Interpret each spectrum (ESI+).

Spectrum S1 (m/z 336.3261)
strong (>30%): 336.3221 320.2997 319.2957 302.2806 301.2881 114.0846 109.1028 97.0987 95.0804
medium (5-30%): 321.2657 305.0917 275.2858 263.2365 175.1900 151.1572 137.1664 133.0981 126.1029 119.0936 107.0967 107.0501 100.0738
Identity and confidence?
Mass differences fit NH3 to 319.2957, H2O + NH3 to 301.2881. A weak lead: FA 22:2 amide, C22H41NO, [M+H]+. Much of the strong signal is not assigned to this ion. It comes off at 26.4 min.

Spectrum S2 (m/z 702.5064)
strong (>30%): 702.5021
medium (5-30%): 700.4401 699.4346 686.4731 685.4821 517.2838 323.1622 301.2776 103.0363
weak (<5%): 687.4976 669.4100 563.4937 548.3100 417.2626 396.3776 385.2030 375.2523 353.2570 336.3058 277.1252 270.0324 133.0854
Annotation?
Tentative formulas, best first: C40H68N3O7+ (score 0.28, explains 80%). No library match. It comes off at 26.6 min.

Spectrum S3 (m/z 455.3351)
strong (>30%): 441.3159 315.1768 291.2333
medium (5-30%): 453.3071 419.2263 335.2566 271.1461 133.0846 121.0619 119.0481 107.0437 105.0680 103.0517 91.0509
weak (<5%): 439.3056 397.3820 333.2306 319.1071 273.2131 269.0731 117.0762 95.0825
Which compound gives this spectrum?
Ion formula probably C26H47O6+. This ion alone may not settle the call. It comes off at 26.8 min.

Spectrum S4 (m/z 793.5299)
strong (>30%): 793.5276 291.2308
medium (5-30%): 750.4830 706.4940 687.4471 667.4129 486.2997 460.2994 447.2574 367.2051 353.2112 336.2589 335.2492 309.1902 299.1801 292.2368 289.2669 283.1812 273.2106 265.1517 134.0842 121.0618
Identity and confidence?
Ion formula probably C41H77O14+. This ion alone may not settle the call. It comes off at 25.2 min.

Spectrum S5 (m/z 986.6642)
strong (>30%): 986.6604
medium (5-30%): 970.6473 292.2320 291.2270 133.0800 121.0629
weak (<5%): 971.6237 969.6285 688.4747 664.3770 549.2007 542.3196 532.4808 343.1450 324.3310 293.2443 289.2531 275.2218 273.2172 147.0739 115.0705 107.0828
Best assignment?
Mass differences fit NH3 to 969.6285. Fragments with one fitting formula: 147.0739 C5H11N2O3+. No confident formula. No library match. It comes off at 24.8 min.

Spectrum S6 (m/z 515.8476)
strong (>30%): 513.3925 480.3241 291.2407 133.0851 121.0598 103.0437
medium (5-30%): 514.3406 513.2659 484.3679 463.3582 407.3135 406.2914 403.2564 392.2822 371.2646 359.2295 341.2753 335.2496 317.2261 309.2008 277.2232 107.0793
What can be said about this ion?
Fragments with one fitting formula: 107.0793 C3H11N2O2+. No confident formula. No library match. It comes off at 24.8 min.

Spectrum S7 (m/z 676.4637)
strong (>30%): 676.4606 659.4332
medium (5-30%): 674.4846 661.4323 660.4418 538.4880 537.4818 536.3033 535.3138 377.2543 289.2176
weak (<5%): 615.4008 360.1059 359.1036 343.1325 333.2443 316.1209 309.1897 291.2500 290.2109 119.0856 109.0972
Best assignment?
Mass differences fit NH3 to 659.4332. Tentative formulas, best first: C35H66NO11+ (score 0.43, explains 92%). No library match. It comes off at 24.6 min.

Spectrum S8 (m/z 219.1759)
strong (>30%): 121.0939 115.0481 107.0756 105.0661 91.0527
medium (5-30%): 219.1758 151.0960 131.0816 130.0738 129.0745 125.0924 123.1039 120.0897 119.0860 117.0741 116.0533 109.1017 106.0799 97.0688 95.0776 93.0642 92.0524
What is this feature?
Fragments with one fitting formula: 109.1017 C8H13+. No confident formula. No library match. It comes off at 25.7 min.

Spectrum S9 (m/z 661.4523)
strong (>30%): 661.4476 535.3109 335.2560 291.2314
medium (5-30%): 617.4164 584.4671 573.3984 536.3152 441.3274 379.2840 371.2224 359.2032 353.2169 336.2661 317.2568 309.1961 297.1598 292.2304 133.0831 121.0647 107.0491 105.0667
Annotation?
Ion formula probably C35H65O11+. It comes off at 25.5 min.
Ranked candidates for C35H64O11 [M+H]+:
  CCCCCCCCCc1ccc(OCCOCCOCCOCCOCCOCCOCCOCCOCCOCCO)cc1 (38%)
  CCCCCCCCCc1ccccc1OCCOCCOCCOCCOCCOCCOCCOCCOCCOCCO (7%)
  not listed (55%)

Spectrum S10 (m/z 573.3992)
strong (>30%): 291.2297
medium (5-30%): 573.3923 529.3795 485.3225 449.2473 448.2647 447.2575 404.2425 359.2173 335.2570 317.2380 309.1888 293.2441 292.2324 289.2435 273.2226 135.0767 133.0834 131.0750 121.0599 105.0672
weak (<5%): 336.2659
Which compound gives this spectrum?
Ion formula probably C31H57O9+. It comes off at 25.6 min.
Ranked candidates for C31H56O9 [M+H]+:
  CCCCCCCCCc1ccc(OCCOCCOCCOCCOCCOCCOCCOCCO)cc1 (19%)
  CCCCCCC(C)(C)c1ccc(OCCOCCOCCOCCOCCOCCOCCOCCO)cc1 (15%)
  CCCCCC(C)(CC)c1ccc(OCCOCCOCCOCCOCCOCCOCCOCCO)cc1 (6%)
  CCCCC(CCCC)c1ccc(OCCOCCOCCOCCOCCOCCOCCOCCO)cc1 (5%)
  not listed (55%)

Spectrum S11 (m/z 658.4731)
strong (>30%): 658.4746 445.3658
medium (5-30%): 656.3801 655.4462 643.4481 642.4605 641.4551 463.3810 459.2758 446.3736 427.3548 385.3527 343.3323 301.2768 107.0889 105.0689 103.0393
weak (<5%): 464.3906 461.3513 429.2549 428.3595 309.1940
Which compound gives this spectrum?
Tentative formulas, best first: C39H64NO7+ (score 0.09, explains 86%). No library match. It comes off at 26.7 min.

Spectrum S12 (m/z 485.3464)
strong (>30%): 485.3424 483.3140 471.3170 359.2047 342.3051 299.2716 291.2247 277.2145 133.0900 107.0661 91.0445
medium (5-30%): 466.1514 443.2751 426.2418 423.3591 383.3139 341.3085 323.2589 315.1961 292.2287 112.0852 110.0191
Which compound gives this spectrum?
Ion formula probably C27H49O7+. This ion alone may not settle the call. Much of the strong signal is not assigned to this ion. It comes off at 25.4 min.

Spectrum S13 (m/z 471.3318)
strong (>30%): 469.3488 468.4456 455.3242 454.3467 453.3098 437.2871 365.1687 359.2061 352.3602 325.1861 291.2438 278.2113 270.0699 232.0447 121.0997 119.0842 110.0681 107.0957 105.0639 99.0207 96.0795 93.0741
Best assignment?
Composition C26H47O7+; not identified further. This ion alone may not settle the call. Much of the strong signal is not assigned to this ion. It comes off at 24.4 min.

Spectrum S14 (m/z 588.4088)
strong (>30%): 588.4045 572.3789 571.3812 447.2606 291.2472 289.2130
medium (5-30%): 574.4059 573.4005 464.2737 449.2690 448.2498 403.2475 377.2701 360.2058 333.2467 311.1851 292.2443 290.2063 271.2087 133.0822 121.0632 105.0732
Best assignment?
Mass differences fit NH3 to 571.3812. No confident formula. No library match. It comes off at 24.8 min.

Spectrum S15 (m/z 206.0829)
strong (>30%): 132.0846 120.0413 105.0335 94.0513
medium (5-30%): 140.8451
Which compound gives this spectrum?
Ion formula probably C11H12NO3+. A better scan would help confirm this. It comes off at 26.7 min.

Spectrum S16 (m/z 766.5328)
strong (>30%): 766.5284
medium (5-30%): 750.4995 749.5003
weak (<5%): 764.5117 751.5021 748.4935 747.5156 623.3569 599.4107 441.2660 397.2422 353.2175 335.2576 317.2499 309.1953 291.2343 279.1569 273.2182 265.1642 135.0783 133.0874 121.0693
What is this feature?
Mass differences fit NH3 to 749.5003. Ion formula probably C39H76NO13+. It comes off at 24.7 min.

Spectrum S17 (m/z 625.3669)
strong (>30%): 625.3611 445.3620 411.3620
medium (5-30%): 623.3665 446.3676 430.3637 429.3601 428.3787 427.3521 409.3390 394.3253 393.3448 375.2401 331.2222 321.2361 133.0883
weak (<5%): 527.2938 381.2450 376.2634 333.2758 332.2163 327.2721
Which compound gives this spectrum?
No confident formula. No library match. It comes off at 26.6 min.

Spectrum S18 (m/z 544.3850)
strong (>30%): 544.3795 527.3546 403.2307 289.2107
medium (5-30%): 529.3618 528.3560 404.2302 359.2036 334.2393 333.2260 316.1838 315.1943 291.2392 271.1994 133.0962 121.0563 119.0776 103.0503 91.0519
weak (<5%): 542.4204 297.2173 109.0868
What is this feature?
Mass differences fit NH3 to 527.3546. No confident formula. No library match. It comes off at 24.9 min.

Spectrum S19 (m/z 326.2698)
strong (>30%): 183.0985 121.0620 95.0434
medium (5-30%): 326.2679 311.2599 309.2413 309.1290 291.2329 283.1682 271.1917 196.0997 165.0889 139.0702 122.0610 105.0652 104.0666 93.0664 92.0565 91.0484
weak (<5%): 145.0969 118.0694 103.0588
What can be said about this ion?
Ion formula probably C19H36NO3+. Much of the strong signal is not assigned to this ion. It comes off at 26.2 min.

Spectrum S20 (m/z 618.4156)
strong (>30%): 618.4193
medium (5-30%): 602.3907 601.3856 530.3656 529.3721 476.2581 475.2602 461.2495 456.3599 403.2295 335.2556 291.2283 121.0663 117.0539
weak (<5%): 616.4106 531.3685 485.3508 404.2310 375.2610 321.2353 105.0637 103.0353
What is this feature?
Mass differences fit NH3 to 601.3856, C6H10O5 to 456.3599. Fragments with one fitting formula: 105.0637 C3H9N2O2+. Tentative formulas, best first: C34H56N3O7+ (score 0.10, explains 92%). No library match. It comes off at 26.7 min.

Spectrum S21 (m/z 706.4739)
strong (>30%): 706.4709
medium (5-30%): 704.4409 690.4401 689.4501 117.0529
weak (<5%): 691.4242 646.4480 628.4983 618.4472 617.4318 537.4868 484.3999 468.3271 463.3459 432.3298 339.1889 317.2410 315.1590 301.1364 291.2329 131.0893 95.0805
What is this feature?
Mass differences fit C2H4O2 to 646.4480. Fragments with one fitting formula: 117.0529 C5H9O3+. No confident formula. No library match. It comes off at 26.4 min.

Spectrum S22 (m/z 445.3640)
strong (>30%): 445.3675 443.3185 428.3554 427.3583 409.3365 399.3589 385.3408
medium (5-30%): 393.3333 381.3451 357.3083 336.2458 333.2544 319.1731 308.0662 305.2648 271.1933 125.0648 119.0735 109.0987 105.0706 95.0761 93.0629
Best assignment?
Mass differences fit CH2O2 to 399.3589, C2H4O2 to 385.3408, CH2O2 + H2O to 381.3451. No confident formula. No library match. It comes off at 26.6 min.

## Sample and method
Species: Bacteria (unidentified marine isolate)
MS platform: micrOTOF-Q II
Preparation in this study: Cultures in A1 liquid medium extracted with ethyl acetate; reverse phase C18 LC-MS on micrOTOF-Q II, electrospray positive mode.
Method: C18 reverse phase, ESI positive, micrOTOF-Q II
Material: bacterial culture extract
Medium: A1 liquid medium
Insecticidal activity class: C
Extract: ethyl acetate
Project: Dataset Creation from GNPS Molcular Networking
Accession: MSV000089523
